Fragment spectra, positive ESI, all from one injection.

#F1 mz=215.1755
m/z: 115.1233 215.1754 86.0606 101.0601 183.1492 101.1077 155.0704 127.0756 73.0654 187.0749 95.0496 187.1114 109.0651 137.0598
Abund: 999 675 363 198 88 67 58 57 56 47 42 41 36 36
assignment: [C6H15N2+] [C11H23N2O2+ precursor] [C4H8NO+] [C5H9O2+] [C10H19N2O+ (CH4O lost)] [C5H13N2+] - [C7H11O2+ (C4H12N2 lost)] [C4H9O+] - [C6H7O+] - - -
Annotation: C11H23N2O2+; most likely C11H22N2O2 as [M+H]+. No structure assigned. Estimated probability 0.85. Observed at 4.1 min.

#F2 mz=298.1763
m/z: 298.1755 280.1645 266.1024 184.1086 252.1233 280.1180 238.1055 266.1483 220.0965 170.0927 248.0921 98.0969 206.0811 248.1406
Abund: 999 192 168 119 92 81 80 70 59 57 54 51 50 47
assignment: [C14H24N3O4+ precursor] - - [C8H14N3O2+] [C13H18NO4+ (CH6N2 lost)] - - - [C12H14NO3+ (C2H10N2O lost)] [C7H12N3O2+] - [C6H12N+] [C11H12NO3+ (C3H12N2O lost)] [C13H18N3O2+ (CH6O2 lost)]
Annotation: Tentative composition C14H24N3O4+. Estimated probability 0.64. Observed at 4.1 min.

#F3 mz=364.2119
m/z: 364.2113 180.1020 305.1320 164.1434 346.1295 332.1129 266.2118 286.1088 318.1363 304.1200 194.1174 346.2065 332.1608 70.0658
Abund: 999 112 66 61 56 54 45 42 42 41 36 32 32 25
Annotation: Tentative composition C20H30NO5+. Observed at 4.1 min.

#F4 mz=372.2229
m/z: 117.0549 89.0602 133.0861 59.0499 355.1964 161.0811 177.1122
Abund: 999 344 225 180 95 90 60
assignment: [C5H9O3+] [C4H9O2+ from *CCOCCO] [C6H13O3+ from *CCOCCOCCO] [C3H7O+] [C15H31O9+ (NH3 lost)] [C7H13O4+] [C8H17O4+ from *CCOCCOCCOCCO]
Annotation: [M+NH4]+ of C15H30O9, probably COC(=O)COCCOCCOCCOCCOCCOCCO. Class: Carboxylic acids and derivatives. Estimated probability 0.73. Observed at 4.2 min.
Candidates for C15H30O9 [M+NH4]+, with the chance of each: COC(=O)COCCOCCOCCOCCOCCOCCO, p=73%; O=C(O)CCOCCOCCOCCOCCOCCOCCO, p=5%; not listed, p=22%

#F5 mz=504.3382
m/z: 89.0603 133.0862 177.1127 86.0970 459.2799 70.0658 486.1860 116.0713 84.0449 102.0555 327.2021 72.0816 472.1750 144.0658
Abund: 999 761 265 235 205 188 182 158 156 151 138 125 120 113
assignment: [C4H9O2+] [C6H13O3+] [C8H17O4+] - [C20H43O11+ (C2H7N lost)] - - - - - [C14H31O8+] - - -
Annotation: Tentative composition C22H50NO11+. This spectrum alone may not be enough to confirm it. Estimated probability 0.71. Observed at 4.2 min.

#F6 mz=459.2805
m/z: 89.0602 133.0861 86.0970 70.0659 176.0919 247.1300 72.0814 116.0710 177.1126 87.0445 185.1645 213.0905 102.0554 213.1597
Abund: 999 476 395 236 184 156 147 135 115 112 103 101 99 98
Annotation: By mass alone: 133.0861 C6H13O3+, 116.0710 C5H10NO2+, 102.0554 C4H8NO2+, 89.0602 C4H9O2+, 87.0445 C4H7O2+, 86.0970 C5H12N+, 72.0814 C4H10N+. Possible markers: 133.0861 (polyethylene glycol unit), 89.0602 (polyethylene glycol unit), 86.0970 (leucine or isoleucine immonium). Observed at 4.2 min.

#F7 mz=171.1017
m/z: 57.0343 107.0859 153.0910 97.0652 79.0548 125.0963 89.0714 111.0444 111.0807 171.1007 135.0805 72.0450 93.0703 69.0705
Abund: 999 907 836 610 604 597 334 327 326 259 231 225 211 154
assignment: [C3H5O+] [C8H11+ (CH2O2 + H2O lost)] [C9H13O2+ (H2O lost)] [C6H9O+ (C3H6O2 lost)] [C6H7+ (C3H8O3 lost)] [C8H13O+ (CH2O2 lost)] - [C6H7O2+ (C3H8O lost)] [C7H11O+ (C2H4O2 lost)] [C9H15O3+ precursor] [C9H11O+ (2 H2O lost)] - [C7H9+ (C2H6O3 lost)] [C5H9+]
Annotation: C9H15O3+; most likely C9H14O3 as [M+H]+. No structure assigned. Estimated probability 0.87. Observed at 4.2 min.
Candidates for C9H14O3 [M+H]+, with the chance of each: 5-(3-oxopentyl)oxolan-2-one, CCC(=O)CCC1CCC(=O)O1, p=20%; not listed, p=80%

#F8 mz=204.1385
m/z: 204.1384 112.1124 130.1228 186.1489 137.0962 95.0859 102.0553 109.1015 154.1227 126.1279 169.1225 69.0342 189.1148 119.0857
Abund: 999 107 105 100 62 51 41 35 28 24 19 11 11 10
assignment: [C13H18NO+ precursor] [C7H14N+ (C6H4O lost)] - - [C9H13O+ (C4H5N lost)] [C7H11+] - [C8H13+ (C5H5NO lost)] [C9H16NO+ (C4H2 lost)] - - [C4H5O+] [C12H15NO+•] [C9H11+ (C4H7NO lost)]
Annotation: Tentative composition C13H18NO+. This ion alone may not settle the call. Estimated probability 0.54. Observed at 4.2 min.

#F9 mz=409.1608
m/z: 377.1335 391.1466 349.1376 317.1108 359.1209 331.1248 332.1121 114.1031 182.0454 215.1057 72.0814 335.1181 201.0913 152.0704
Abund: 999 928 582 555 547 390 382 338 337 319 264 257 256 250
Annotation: By mass alone: 114.1031 C5H12N3+, 72.0814 C4H10N+. Observed at 4.2 min.

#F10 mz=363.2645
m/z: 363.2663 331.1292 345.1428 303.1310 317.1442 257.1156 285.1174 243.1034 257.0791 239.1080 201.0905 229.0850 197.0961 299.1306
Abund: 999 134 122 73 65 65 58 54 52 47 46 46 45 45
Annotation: Unknown. Observed at 4.3 min.

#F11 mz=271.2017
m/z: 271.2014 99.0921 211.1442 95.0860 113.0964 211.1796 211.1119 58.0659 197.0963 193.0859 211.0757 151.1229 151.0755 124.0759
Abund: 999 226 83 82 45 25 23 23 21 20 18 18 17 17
assignment: [C14H27N2O3+ precursor] [C5H11N2+] [C11H19N2O2+ (C3H8O lost)] [C7H11+] [C7H13O+] - - [C3H8N+] - - - [C9H15N2+] - [C7H10NO+]
Annotation: C14H27N2O3+; most likely C14H26N2O3 as [M+H]+. No structure assigned. A better scan would help confirm this. Estimated probability 0.79. Observed at 4.3 min.

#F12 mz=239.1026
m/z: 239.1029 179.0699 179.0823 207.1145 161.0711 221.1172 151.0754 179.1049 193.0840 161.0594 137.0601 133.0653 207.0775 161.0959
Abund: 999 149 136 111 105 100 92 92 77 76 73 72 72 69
assignment: [C11H15N2O4+ precursor] [C10H11O3+ (CH4N2O lost)] [C9H11N2O2+ (C2H4O2 lost)] - [C9H9N2O+ (C2H6O3 lost)] - [C9H11O2+ (C2H4N2O2 lost)] - - [C10H9O2+ (CH6N2O2 lost)] [C8H9O2+] [C9H9O+] [C10H11N2O3+ (CH4O lost)] -
Annotation: C11H15N2O4+; most likely C11H14N2O4 as [M+H]+. No structure assigned. Estimated probability 0.87. Observed at 4.3 min.
Candidates for C11H14N2O4 [M+H]+, with the chance of each: 3-[5-(3-methoxy-3-oxopropyl)pyrazin-2-yl]propanoic acid, COC(=O)CCc1cnc(CCC(=O)O)cn1, p=26%; not listed, p=74%

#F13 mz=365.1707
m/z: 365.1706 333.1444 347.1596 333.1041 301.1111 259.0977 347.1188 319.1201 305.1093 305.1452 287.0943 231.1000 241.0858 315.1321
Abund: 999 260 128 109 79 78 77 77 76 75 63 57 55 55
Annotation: Tentative composition C18H25N2O6+. A better scan would help confirm this. Observed at 4.3 min.

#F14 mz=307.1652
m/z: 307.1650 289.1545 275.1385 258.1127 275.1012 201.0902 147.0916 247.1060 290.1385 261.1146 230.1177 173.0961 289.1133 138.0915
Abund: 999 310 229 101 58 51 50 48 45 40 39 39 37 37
assignment: [C16H23N2O4+ precursor] [C16H21N2O3+ (H2O lost)] - [C15H16NO3+ (CH7NO lost)] - - [C9H11N2+] - - - [C14H16NO2+ (C2H7NO2 lost)] [C12H13O+] - [C8H12NO+]
Annotation: Tentative composition C16H23N2O4+. Estimated probability 0.59. Observed at 4.4 min.

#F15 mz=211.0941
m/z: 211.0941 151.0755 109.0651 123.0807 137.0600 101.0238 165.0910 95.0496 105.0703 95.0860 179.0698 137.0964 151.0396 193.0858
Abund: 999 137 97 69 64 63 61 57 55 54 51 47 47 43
assignment: [C9H16NaO4+ precursor] [C9H11O2+ (H5NaO2 lost)] [C7H9O+] [C8H11O+ (CH5NaO3 lost)] [C8H9O2+ (CH7NaO2 lost)] [C4H5O3+] - [C6H7O+] [C8H9+] [C7H11+] - [C9H13O+ (H3NaO3 lost)] - -
Annotation: Tentative composition C9H16NaO4+. This ion alone may not settle the call. Estimated probability 0.78. Observed at 4.4 min.

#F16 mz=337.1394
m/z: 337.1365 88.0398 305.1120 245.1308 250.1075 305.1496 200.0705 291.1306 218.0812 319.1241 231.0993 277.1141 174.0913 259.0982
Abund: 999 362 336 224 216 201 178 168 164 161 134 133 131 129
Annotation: Reads as metal adduct ion. Estimated probability 0.57. Observed at 4.4 min.

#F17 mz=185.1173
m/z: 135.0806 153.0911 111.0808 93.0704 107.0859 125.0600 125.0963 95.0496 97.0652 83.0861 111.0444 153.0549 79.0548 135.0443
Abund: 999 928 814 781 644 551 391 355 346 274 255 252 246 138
assignment: [C9H11O+ (CH6O2 lost)] [C9H13O2+ (CH4O lost)] [C7H11O+ (C3H6O2 lost)] [C7H9+ (C3H8O3 lost)] [C8H11+ (C2H6O3 lost)] [C7H9O2+ (C3H8O lost)] [C8H13O+ (C2H4O2 lost)] [C6H7O+ (C4H10O2 lost)] [C6H9O+ (C4H8O2 lost)] [C6H11+] [C6H7O2+ (C4H10O lost)] - [C6H7+] -
Annotation: A weak lead: FA 9:2;O methyl ester, C10H16O3, [M+H]+. Estimated probability 0.54. Observed at 4.4 min.

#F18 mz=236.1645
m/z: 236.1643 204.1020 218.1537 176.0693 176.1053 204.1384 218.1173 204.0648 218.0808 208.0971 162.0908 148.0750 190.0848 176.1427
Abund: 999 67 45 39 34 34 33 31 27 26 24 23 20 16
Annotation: C14H22NO2+; most likely C14H21NO2 as [M+H]+. No structure assigned. Observed at 4.4 min.

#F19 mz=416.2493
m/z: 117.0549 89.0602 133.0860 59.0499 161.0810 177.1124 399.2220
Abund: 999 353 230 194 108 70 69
assignment: [C5H9O3+] [C4H9O2+ from *CCOCCO] [C6H13O3+ from *CCOCCOCCO] [C3H7O+] [C7H13O4+] [C8H17O4+ from *CCOCCOCCOCCO] -
Annotation: [M+NH4]+ of C17H34O10, probably COC(=O)COCCOCCOCCOCCOCCOCCOCCO. Class: Carboxylic acids and derivatives. Estimated probability 0.70. Observed at 4.4 min.
Candidates for C17H34O10 [M+NH4]+, with the chance of each: COC(=O)COCCOCCOCCOCCOCCOCCOCCO, p=70%; O=C(O)CCOCCOCCOCCOCCOCCOCCOCCO, p=4%; not listed, p=26%

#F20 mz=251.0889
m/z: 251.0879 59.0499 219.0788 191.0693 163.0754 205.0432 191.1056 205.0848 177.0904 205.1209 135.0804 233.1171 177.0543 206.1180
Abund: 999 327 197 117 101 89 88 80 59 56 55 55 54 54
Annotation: Neutral losses: CH2O2 to 205.0848, C2H4O2 to 191.0693. By mass alone: 135.0804 C9H11O+. Observed at 4.5 min.

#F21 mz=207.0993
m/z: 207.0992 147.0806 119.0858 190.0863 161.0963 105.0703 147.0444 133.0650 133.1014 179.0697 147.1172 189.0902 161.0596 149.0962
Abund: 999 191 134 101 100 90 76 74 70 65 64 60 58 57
assignment: [C10H16NaO3+ precursor] [C10H11O+ (H5NaO2 lost)] [C9H11+ (CH5NaO3 lost)] - - [C8H9+] - [C9H9O+ (CH7NaO2 lost)] [C10H13+ (H3NaO3 lost)] - - - - [C10H13O+ (H3NaO2 lost)]
Annotation: C10H16NaO3+; most likely C10H16O3 as [M+Na]+. No structure assigned. A better scan would help confirm this. Estimated probability 0.74. Observed at 4.5 min.

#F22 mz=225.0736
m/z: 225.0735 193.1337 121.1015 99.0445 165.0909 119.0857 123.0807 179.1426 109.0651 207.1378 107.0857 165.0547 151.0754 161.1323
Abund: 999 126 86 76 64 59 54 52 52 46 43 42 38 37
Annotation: By mass alone: 123.0807 C8H11O+, 109.0651 C7H9O+, 99.0445 C5H7O2+. Observed at 4.5 min.

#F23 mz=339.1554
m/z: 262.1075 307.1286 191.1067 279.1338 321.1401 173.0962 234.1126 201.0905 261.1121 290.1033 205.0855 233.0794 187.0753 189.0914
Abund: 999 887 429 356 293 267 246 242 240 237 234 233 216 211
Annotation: By mass alone: 173.0962 C12H13O+. Observed at 4.5 min.

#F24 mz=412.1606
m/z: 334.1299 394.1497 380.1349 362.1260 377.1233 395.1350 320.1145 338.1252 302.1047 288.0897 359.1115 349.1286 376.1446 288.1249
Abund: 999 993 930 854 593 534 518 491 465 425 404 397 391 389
assignment: [C17H20NO6+ (C2H6O3 lost)] [C19H24NO8+ (H2O lost)] [C18H22NO8+ (CH4O lost)] - [C19H21O8+ (H2O + NH3 lost)] [C19H23O9+ (NH3 lost)] [C16H18NO6+ (C3H8O3 lost)] [C16H20NO7+ (C3H6O2 lost)] - - - [C18H21O7+ (CH5NO2 lost)] - -
Annotation: Tentative composition C19H26NO9+. Estimated probability 0.77. Observed at 4.5 min.

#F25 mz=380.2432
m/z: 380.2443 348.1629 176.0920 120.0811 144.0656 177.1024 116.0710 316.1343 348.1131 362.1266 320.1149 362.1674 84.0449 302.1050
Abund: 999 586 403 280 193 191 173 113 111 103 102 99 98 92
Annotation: Tentative composition C21H34NO5+. A better scan would help confirm this. Observed at 4.6 min.

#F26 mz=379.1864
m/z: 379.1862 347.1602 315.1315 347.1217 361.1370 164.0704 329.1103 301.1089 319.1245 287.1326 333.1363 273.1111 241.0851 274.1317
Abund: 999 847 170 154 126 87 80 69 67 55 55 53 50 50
assignment: [C19H27N2O6+ precursor] [C18H23N2O5+ (CH4O lost)] - - - [C9H10NO2+] - - - - - - - -
Annotation: Tentative composition C19H27N2O6+. This ion alone may not settle the call. Estimated probability 0.68. Observed at 4.6 min.

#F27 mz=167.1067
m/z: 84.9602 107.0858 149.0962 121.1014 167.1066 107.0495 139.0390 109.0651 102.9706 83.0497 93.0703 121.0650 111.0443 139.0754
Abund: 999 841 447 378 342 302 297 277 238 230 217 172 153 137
assignment: - [C8H11+ (C2H4O2 lost)] [C10H13O+ (H2O lost)] [C9H13+ (CH2O2 lost)] [C10H15O2+ precursor] [C7H7O+ (C3H8O lost)] - [C7H9O+ (C3H6O lost)] - [C5H7O+ (C5H8O lost)] [C7H9+ (C3H6O2 lost)] [C8H9O+ (C2H6O lost)] [C6H7O2+ (C4H8 lost)] [C8H11O2+ (C2H4 lost)]
Annotation: The ion is C10H15O2+. Estimated probability 1.00. Observed at 4.6 min.

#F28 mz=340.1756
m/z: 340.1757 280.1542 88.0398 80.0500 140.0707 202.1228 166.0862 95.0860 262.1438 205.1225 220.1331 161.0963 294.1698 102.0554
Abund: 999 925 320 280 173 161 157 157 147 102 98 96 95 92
assignment: [C17H26NO6+ precursor] [C15H22NO4+ (C2H4O2 lost)] [C3H6NO2+] [C5H6N+] [C7H10NO2+] [C13H16NO+] [C9H12NO2+] [C7H11+] [C15H20NO3+ (C2H6O3 lost)] [C13H17O2+] [C13H18NO2+] [C11H13O+] [C16H24NO4+ (CH2O2 lost)] [C4H8NO2+]
Annotation: C17H26NO6+; most likely C17H25NO6 as [M+H]+. No structure assigned. Class: Carboxylic acids and derivatives. Estimated probability 0.88. Observed at 4.6 min.

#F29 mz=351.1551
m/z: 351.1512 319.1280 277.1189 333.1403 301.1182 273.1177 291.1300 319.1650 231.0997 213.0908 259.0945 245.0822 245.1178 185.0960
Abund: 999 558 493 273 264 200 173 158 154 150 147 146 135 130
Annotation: No annotation. Observed at 4.7 min.

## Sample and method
Source given for the study: environmental samples
Extract: PPL solid-phase extraction
Method: laboratory 7
Material: algae extract 45% in marine DOM
Data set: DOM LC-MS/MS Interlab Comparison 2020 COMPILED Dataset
